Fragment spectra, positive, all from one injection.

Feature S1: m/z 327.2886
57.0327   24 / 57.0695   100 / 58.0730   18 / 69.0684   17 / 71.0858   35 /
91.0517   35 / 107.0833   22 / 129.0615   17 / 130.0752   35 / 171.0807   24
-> Best ion formula, uncertain: C20H39O3+. Observed at 7.8 min.

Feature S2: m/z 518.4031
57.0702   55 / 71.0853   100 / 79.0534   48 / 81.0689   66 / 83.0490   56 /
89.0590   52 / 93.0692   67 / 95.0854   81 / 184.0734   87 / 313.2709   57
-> Low-mass fragments fit 95.0854 C7H11+, 93.0692 C7H9+, 89.0590 C4H9O2+, 81.0689 C6H9+, 79.0534 C6H7+, 71.0853 C5H11+, 57.0702 C4H9+. Commonly read as 89.0590 (polyethylene glycol unit), though other structures fit. Observed at 7.9 min.

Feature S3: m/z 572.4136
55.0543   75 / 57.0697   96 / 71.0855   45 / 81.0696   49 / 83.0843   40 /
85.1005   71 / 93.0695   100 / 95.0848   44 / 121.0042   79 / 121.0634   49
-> Low-mass fragments fit 95.0848 C7H11+, 93.0695 C7H9+, 85.1005 C6H13+, 81.0696 C6H9+, 71.0855 C5H11+, 57.0697 C4H9+, 55.0543 C4H7+. Observed at 7.9 min.

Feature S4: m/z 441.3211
55.0543   17 <C4H7+> / 57.0700   56 <C4H9+> / 71.0854   46 <C5H11+> / 85.0999   37 / 86.1043   20 /
101.0594   39 <C5H9O2+> / 113.0586   18 <C6H9O2+> / 126.0526   12 / 129.0545   100 <C6H9O3+> / 441.3208   33 <C25H45O6+ precursor>
-> Best ion formula, uncertain: C25H45O6+. Observed at 7.9 min.

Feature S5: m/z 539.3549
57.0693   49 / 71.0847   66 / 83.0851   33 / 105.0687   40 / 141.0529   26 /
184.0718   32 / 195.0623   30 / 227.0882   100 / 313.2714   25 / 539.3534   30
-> Low-mass fragments fit 83.0851 C6H11+, 71.0847 C5H11+, 57.0693 C4H9+. Observed at 8.0 min.

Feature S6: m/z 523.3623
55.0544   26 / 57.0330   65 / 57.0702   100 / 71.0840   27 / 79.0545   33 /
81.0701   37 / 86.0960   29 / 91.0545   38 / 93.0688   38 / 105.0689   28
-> Low-mass fragments fit 105.0689 C8H9+, 91.0545 C7H7+, 86.0960 C5H12N+, 81.0701 C6H9+, 79.0545 C6H7+, 57.0702 C4H9+, 57.0330 C3H5O+, 55.0544 C4H7+. Commonly read as 91.0545 (benzyl or tropylium), 86.0960 (leucine or isoleucine immonium), though other structures fit. Observed at 8.0 min.

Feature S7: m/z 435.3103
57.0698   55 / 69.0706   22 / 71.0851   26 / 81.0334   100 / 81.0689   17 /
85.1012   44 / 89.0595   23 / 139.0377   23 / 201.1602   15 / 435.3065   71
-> Low-mass fragments fit 89.0595 C4H9O2+, 85.1012 C6H13+, 71.0851 C5H11+, 69.0706 C5H9+, 57.0698 C4H9+. Commonly read as 89.0595 (polyethylene glycol unit), though other structures fit. Observed at 8.0 min.

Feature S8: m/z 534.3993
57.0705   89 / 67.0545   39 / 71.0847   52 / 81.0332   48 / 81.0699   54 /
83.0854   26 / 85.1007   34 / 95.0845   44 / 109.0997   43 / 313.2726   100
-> Low-mass fragments fit 85.1007 C6H13+, 83.0854 C6H11+, 81.0699 C6H9+, 71.0847 C5H11+, 67.0545 C5H7+, 57.0705 C4H9+. Observed at 8.0 min.

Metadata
Source: Tunicata
Acquired on: 6545 Q-TOF LC/MS
Preparation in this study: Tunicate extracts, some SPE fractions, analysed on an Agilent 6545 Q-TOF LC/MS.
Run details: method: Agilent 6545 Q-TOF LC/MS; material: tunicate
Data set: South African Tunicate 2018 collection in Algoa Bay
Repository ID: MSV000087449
